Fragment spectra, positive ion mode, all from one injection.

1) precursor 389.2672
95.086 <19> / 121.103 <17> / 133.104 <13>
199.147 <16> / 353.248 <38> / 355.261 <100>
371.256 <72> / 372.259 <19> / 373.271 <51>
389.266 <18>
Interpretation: Composition C24H37O4+; not identified further. It comes off at 4.5 min.

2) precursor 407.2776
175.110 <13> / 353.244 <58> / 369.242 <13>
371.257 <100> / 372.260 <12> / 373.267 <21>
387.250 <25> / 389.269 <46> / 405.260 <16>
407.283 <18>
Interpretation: Ion C24H39O5+, likely [M+H]+ of C24H38O5; structure open. Likely class: Steroids and steroid derivatives. It comes off at 4.6 min.
Ranked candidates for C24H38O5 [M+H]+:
3-Dehydrocholic acid, CC(CCC(=O)O)C1CCC2C3C(O)CC4CC(=O)CCC4(C)C3CC(O)C12C: 23%
something else: 77%
Peak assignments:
175.110 = C12H15O+
353.244 = C24H33O2+ loss of 3 H2O
371.257 = C24H35O3+ loss of 2 H2O
389.269 = C24H37O4+ loss of H2O

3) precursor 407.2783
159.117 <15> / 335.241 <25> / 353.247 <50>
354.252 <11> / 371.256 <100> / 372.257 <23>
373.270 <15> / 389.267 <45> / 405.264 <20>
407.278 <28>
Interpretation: Ion C24H39O5+, likely [M+H]+ of C24H38O5; structure open. Likely class: Steroids and steroid derivatives. It comes off at 4.6 min.
Ranked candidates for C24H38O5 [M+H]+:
3-Dehydrocholic acid, CC(CCC(=O)O)C1CCC2C3C(O)CC4CC(=O)CCC4(C)C3CC(O)C12C: 23%
something else: 77%
Peak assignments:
159.117 = C12H15+
353.247 = C24H33O2+ loss of 3 H2O
371.256 = C24H35O3+ loss of 2 H2O
389.267 = C24H37O4+ loss of H2O
407.278 = precursor

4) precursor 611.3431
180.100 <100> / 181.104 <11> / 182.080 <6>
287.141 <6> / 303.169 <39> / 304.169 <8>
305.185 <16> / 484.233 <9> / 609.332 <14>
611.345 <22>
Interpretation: Ion C33H47N4O7+, likely [M+H]+ of C33H46N4O7; structure open. Likely class: Tetrapyrroles and derivatives. It comes off at 4.6 min.
Peak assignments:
180.100 = C10H14NO2+
182.080 = C9H12NO3+
287.141 = C21H19O+
303.169 = C17H23N2O3+
304.169 = C21H22NO+
305.185 = C17H25N2O3+
611.345 = precursor

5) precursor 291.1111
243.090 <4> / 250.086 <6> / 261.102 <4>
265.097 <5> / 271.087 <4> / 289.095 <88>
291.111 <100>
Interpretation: Ion formula probably C18H15N2O2+. It comes off at 4.6 min.

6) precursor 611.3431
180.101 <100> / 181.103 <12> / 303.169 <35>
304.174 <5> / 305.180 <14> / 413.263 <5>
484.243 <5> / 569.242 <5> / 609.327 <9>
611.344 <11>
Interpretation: Ion C33H47N4O7+, likely [M+H]+ of C33H46N4O7; structure open. Likely class: Tetrapyrroles and derivatives. It comes off at 4.7 min.
Peak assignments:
180.101 = C10H14NO2+
303.169 = C17H23N2O3+
305.180 = C12H25N4O5+
611.344 = precursor

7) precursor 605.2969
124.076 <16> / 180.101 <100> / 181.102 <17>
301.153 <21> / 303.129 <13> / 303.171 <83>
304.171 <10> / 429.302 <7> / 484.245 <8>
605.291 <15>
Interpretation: Ion C33H41N4O7+, likely [M+H]+ of C33H40N4O7; structure open. Likely class: Tetrapyrroles and derivatives. It comes off at 4.7 min.
Peak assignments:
124.076 = C7H10NO+
180.101 = C10H14NO2+
301.153 = C17H21N2O3+
303.129 = C11H19N4O6+
304.171 = C21H22NO+
605.291 = precursor

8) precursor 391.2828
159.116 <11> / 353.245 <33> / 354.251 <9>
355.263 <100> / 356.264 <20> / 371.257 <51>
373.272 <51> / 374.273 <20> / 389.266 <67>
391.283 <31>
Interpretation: Composition C24H39O4+; not identified further. It comes off at 4.7 min.

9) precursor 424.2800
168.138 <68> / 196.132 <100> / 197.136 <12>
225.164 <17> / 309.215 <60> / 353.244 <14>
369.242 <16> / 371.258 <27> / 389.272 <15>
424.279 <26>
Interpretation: Ion C22H38N3O5+, likely [M+H]+ of C22H37N3O5; structure open. It comes off at 4.7 min.
Peak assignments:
168.138 = C10H18NO+
196.132 = C11H18NO2+
225.164 = C17H21+
309.215 = C17H29N2O3+
424.279 = precursor

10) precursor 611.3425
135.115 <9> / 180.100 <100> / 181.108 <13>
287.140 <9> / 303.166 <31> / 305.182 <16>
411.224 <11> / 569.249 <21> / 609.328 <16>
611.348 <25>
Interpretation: Ion C33H47N4O7+, likely [M+H]+ of C33H46N4O7; structure open. A better scan would help confirm this. It comes off at 4.7 min.
Peak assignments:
135.115 = C10H15+
180.100 = C10H14NO2+
611.348 = precursor

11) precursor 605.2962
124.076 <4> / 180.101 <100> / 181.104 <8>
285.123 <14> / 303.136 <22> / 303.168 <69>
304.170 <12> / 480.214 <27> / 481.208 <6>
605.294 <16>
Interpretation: Ion C33H41N4O7+, likely [M+H]+ of C33H40N4O7; structure open. Likely class: Tetrapyrroles and derivatives. It comes off at 4.7 min.
Peak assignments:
124.076 = C7H10NO+
180.101 = C10H14NO2+
285.123 = C16H17N2O3+
303.136 = C21H19O2+
605.294 = precursor

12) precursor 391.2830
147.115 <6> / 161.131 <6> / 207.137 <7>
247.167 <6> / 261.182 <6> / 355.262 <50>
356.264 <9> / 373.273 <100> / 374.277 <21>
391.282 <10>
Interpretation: Tentatively cholic acid, CC(CCC(=O)O)C1CCC2C3C(O)CC4CC(O)CCC4(C)C3CC(O)C12C or a related isomer (C24H40O5, [M+H-H2O]+). Likely class: Steroids and steroid derivatives. It comes off at 4.8 min.
Ranked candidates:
3beta-Hydroxy-11-oxo-5beta-cholan-24-oic Acid, CC(CCC(=O)O)C1CCC2C3CCC4CC(O)CCC4(C)C3C(=O)CC12C as [M+H]+: 6%
cholic acid, CC(CCC(=O)O)C1CCC2C3C(O)CC4CC(O)CCC4(C)C3CC(O)C12C as [M+H-H2O]+: 4%
3a,7k-chenodeoxy-cholic-acid, CC(CCC(=O)O)C1CCC2C3C(=O)CC4CC(O)CCC4(C)C3CCC12C as [M+H]+: 4%
something else: 86%
Peak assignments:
147.115 = C11H15+
161.131 = C12H17+
207.137 = C13H19O2+
247.167 = C16H23O2+
261.182 = C17H25O2+
355.262 = C24H35O2+ loss of 2 H2O
373.273 = C24H37O3+ loss of H2O
391.282 = precursor

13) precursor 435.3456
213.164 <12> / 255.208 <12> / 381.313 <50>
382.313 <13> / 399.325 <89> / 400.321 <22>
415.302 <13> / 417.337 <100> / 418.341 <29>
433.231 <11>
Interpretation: Composition C27H47O4+; not identified further. A better scan would help confirm this. It comes off at 4.8 min.
Peak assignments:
213.164 = C16H21+
381.313 = C27H41O+ loss of 3 H2O
399.325 = C27H43O2+ loss of 2 H2O
417.337 = C27H45O3+ loss of H2O

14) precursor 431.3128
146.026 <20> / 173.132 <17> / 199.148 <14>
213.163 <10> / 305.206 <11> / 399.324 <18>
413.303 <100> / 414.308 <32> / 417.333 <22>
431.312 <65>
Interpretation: Ion formula probably C27H43O4+. A better scan would help confirm this. It comes off at 4.8 min.
Peak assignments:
173.132 = C13H17+
199.148 = C15H19+
213.163 = C16H21+
413.303 = C27H41O3+ loss of H2O
431.312 = precursor

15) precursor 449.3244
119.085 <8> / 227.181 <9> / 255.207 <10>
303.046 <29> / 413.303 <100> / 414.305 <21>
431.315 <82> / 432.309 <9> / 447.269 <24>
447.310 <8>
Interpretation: Ion C27H45O5+, likely [M+H]+ of C27H44O5; structure open. It comes off at 4.8 min.
Peak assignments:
119.085 = C9H11+
255.207 = C19H27+
413.303 = C27H41O3+ loss of 2 H2O
431.315 = C27H43O4+ loss of H2O

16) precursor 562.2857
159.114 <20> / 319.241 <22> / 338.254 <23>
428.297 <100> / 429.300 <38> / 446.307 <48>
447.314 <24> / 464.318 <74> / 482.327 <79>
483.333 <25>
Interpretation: Ion formula probably C27H48NO7S2+. It comes off at 4.9 min.
Peak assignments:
338.254 = C16H36NO6+
447.314 = C24H47O5S+
464.318 = C27H46NO3S+ loss of H2O4S
482.327 = C27H48NO4S+ loss of SO3
483.333 = C27H47O7+ loss of HNS2

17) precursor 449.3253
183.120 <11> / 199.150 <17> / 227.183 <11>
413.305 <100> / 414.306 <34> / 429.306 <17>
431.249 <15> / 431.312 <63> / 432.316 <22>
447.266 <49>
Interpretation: Ion formula probably C27H45O5+. It comes off at 4.9 min.

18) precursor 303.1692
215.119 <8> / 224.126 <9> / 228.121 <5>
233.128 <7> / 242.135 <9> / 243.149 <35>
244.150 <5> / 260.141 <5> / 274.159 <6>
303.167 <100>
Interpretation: Ion formula probably C17H23N2O3+. It comes off at 4.9 min.
Peak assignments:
224.126 = C12H18NO3+ loss of C5H5N
233.128 = C13H17N2O2+ loss of C4H6O
243.149 = C15H19N2O+ loss of C2H4O2
303.167 = precursor

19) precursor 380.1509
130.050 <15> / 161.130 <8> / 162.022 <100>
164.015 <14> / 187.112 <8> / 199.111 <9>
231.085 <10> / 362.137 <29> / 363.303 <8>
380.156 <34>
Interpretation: Losses from the precursor: H2O to 362.137. Formula candidates: C19H26NO5S+ 0.45. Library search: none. It comes off at 4.9 min.

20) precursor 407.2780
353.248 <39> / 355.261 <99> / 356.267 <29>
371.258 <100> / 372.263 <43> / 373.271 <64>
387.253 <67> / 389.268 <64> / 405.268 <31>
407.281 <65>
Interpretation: Ion C24H39O5+, likely [M+H]+ of C24H38O5; structure open. It comes off at 4.9 min.

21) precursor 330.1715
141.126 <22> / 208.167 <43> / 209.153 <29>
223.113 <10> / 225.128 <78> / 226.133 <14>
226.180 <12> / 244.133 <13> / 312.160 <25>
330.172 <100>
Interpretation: Ion C16H28NO4S+, likely [M+H]+ of C16H27NO4S; structure open. Likely class: Carboxylic acids and derivatives. It comes off at 4.9 min.
Peak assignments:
141.126 = C9H17O+
208.167 = C13H22NO+
209.153 = C13H21O2+
223.113 = C13H19OS+
226.180 = C13H24NO2+
244.133 = C15H18NO2+ loss of CH10O2S
312.160 = C16H26NO3S+ loss of H2O
330.172 = precursor

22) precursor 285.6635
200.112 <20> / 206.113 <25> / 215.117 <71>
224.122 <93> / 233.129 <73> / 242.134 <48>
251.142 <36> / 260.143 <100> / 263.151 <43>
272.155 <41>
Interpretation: No confident formula. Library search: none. It comes off at 4.9 min.

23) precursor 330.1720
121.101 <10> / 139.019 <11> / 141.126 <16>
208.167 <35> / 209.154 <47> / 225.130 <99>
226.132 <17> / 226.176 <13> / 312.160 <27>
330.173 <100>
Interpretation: Ion C16H28NO4S+, likely [M+H]+ of C16H27NO4S; structure open. Likely class: Carboxylic acids and derivatives. It comes off at 5.0 min.
Peak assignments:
121.101 = C9H13+
139.019 = C7H7OS+
141.126 = C9H17O+
208.167 = C13H22NO+
209.154 = C13H21O2+
225.130 = C13H21OS+
312.160 = C16H26NO3S+ loss of H2O
330.173 = precursor

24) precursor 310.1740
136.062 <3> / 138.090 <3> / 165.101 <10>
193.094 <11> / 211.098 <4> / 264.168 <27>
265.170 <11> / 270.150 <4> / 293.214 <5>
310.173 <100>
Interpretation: Ion formula probably C15H24N3O4+. A better scan would help confirm this. It comes off at 5.0 min.
Peak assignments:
138.090 = C8H12NO+
165.101 = C9H13N2O+
264.168 = C14H22N3O2+ loss of CH2O2
310.173 = precursor

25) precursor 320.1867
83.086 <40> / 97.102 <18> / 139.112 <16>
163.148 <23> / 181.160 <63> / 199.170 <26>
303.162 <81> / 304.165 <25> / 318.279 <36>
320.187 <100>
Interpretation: Ion formula probably C15H30NO4S+. A better scan would help confirm this. It comes off at 5.0 min.
Peak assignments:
83.086 = C6H11+
97.102 = C7H13+
139.112 = C9H15O+
163.148 = C12H19+
199.170 = C12H23O2+
303.162 = C15H27O4S+ loss of NH3
320.187 = precursor

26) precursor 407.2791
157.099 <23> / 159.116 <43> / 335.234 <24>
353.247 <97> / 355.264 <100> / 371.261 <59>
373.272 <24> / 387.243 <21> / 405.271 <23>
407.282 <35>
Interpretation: Composition C24H39O5+; not identified further. It comes off at 5.0 min.

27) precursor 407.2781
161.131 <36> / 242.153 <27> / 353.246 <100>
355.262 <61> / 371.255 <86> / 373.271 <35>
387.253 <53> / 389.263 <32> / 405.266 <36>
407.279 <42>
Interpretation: Ion C24H39O5+, likely [M+H]+ of C24H38O5; structure open. Likely class: Steroids and steroid derivatives. It comes off at 5.0 min.
Ranked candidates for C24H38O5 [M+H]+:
3-Dehydrocholic acid, CC(CCC(=O)O)C1CCC2C3C(O)CC4CC(=O)CCC4(C)C3CC(O)C12C: 30%
6alpha,7alpha-Dihydroxy-3-oxo-5beta-cholan-24-oic Acid, CC(CCC(=O)O)C1CCC2C3C(O)C(O)C4CC(=O)CCC4(C)C3CCC12C: 13%
3alpha,12beta-Dihydroxy-11-oxo-5beta-cholan-24-oic Acid, CC(CCC(=O)O)C1CCC2C3CCC4CC(O)CCC4(C)C3C(=O)C(O)C12C: 9%
something else: 48%
Peak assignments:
161.131 = C12H17+
353.246 = C24H33O2+ loss of 3 H2O
371.255 = C24H35O3+ loss of 2 H2O
389.263 = C24H37O4+ loss of H2O
407.279 = precursor

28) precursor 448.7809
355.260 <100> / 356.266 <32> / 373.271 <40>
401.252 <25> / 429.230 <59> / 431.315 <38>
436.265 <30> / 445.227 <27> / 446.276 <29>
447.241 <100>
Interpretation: No confident formula. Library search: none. It comes off at 5.0 min.

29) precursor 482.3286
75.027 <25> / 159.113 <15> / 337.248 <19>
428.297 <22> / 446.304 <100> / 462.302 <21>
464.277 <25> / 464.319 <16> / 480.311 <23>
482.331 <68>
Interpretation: Tentatively CSCCNC(=O)CCC(C)C1CCC2C3C(O)CC4CC(O)CCC4(C)C3CC(O)C12C or a related isomer (C27H47NO4S, [M+H]+). Likely class: Steroids and steroid derivatives. A better scan would help confirm this. It comes off at 5.1 min.
Ranked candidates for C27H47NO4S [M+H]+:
CSCCNC(=O)CCC(C)C1CCC2C3C(O)CC4CC(O)CCC4(C)C3CC(O)C12C: 37%
CSCCNC(=O)CCC(C)C1CCC2C3C(O)C(O)C4CC(O)CCC4(C)C3CCC12C: 11%
something else: 52%
Peak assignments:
75.027 = C3H7S+
337.248 = C24H33O+
428.297 = C27H42NOS+ loss of 3 H2O
446.304 = C27H44NO2S+ loss of 2 H2O
464.319 = C27H46NO3S+ loss of H2O
482.331 = precursor

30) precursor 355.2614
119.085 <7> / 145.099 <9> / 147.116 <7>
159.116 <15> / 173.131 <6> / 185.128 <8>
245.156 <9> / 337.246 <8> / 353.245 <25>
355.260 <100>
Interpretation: Composition C24H35O2+; not identified further. Likely class: Steroids and steroid derivatives. It comes off at 5.1 min.
Peak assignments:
119.085 = C9H11+
145.099 = C11H13+
147.116 = C11H15+
159.116 = C12H15+
173.131 = C13H17+
355.260 = precursor

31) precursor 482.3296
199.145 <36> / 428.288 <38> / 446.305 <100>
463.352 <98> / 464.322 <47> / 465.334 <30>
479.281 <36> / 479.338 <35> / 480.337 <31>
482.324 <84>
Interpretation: Composition C27H48NO4S+; not identified further. A better scan would help confirm this. It comes off at 5.1 min.

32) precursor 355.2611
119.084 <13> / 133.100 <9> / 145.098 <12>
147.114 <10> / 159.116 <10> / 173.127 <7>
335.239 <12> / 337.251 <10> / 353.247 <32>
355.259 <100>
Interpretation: Ion formula probably C24H35O2+. It comes off at 5.1 min.

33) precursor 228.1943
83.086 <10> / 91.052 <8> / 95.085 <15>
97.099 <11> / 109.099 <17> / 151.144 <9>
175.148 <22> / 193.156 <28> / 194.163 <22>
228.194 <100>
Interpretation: Composition C13H26NO2+; not identified further. It comes off at 5.1 min.

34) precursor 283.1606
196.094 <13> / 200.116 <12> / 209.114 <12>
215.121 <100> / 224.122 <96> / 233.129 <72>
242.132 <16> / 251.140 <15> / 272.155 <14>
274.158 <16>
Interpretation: Ion formula probably C12H24N2NaO4+. A better scan would help confirm this. Some main peaks are unassigned, so the spectrum may be mixed. It comes off at 5.1 min.

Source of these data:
Sample origin: Mus musculus
Instrument: maXis
Study design: Fecal metabolomics of mice on high-fat or normal chow diet across NAFLD, NASH and HCC models, including knockouts of immune genes (Iga, Cd8a, Rag1) and antibiotic treatment. The design compares immune-deficient mice with wild-type controls and diets.
Sample metadata: treatment: high-fat diet; time: 5 months; method: reverse phase C18, ESI positive, maXis Impact HD; health: FVB, NASH driven HCC; strain: FVB; antibiotics: none; extract: ethanol-water (9:1); material: feces
Dataset: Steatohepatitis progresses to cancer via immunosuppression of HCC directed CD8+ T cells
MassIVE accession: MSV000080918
